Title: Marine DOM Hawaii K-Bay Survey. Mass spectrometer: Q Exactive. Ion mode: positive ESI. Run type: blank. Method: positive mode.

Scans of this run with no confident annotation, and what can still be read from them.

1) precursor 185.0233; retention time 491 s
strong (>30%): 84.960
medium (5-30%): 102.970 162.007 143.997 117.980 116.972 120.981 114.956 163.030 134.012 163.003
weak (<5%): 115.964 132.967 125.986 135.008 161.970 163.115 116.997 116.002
Probably not a sample metabolite as such: calcium adduct ion, CaC5H9N2O3+.

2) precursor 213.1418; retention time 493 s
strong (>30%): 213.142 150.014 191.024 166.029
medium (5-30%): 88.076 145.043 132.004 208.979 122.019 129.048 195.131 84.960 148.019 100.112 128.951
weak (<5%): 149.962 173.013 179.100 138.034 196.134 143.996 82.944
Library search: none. Formula: undetermined.

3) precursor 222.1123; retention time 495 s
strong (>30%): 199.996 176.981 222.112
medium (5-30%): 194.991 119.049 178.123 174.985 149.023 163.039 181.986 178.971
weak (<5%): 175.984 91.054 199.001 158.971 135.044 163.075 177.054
Ion formula probably C12H16NO3+. A better scan would help confirm this. Much of the strong signal is not assigned to this ion.

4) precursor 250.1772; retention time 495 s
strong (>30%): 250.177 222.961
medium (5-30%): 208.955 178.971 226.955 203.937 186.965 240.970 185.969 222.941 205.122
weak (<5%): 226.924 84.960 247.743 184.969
Ion formula C13H25NNaO2+; adduct and structure open. This ion alone may not settle the call. Much of the strong signal is not assigned to this ion.

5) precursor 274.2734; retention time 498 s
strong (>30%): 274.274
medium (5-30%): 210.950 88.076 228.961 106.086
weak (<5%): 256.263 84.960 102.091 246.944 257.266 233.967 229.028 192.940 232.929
Ion formula C16H36NO2+; adduct and structure open.

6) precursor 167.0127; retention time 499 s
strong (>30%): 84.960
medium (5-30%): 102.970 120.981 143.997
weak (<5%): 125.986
Likely inorganic or metal-containing ion.

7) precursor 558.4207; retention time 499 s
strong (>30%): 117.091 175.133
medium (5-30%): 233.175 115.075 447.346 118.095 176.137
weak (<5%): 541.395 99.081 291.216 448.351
Fragments: 233.175 C12H25O4+, 175.133 C9H19O3+, 117.091 C6H13O2+, 115.075 C6H11O2+. [M+NH4]+ of C27H56O10; best candidate, uncertain: PPG (9), CC(O)COC(C)COC(C)COC(C)COC(C)COC(C)COC(C)COC(C)COC(C)CO. Class: Organooxygen compounds.
Chance of each structure for C27H56O10 [M+NH4]+: PPG (9), CC(O)COC(C)COC(C)COC(C)COC(C)COC(C)COC(C)COC(C)COC(C)CO, p=0.66; not listed, p=0.34

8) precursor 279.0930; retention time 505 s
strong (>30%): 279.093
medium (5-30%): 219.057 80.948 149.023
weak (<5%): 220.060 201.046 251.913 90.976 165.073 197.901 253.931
Ion formula probably C18H16OP+.

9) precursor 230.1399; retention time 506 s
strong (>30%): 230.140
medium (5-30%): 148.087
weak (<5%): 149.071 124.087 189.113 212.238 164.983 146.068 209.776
Ion formula C12H16N5+; adduct and structure open. Class: Diazines. A better scan would help confirm this.

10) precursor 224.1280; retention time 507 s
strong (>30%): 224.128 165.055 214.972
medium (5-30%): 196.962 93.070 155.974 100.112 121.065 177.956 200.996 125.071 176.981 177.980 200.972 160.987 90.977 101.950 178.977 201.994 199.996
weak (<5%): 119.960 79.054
Ion formula probably C12H18NO3+. Much of the strong signal is not assigned to this ion.

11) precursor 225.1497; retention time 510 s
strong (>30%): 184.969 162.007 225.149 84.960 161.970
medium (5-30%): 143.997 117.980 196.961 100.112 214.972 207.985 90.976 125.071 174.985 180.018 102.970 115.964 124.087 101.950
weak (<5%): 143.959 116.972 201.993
Ion formula probably C13H21O3+. A better scan would help confirm this. Much of the strong signal is not assigned to this ion.

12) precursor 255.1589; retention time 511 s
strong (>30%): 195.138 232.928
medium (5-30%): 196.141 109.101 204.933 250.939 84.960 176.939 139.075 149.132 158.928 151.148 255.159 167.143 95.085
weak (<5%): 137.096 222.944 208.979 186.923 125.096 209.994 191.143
Fragment formulas: 195.138 C12H19O2+, 167.143 C11H19O+, 151.148 C11H19+, 149.132 C11H17+, 139.075 C8H11O2+, 109.101 C8H13+. Ion C14H23O4+, likely [M+H]+ of C14H22O4; structure open.

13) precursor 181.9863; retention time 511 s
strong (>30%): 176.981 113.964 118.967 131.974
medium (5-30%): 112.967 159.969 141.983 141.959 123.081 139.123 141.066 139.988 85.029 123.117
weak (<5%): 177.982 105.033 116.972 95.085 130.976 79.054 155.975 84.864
Likely inorganic or metal-containing ion.

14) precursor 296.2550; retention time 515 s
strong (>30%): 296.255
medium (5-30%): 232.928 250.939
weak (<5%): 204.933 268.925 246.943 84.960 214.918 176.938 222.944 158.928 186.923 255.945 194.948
Likely inorganic or metal-containing ion.

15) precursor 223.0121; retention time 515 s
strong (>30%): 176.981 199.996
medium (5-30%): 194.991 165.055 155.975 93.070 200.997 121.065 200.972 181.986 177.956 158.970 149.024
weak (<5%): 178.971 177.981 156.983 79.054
Likely metal adduct ion.
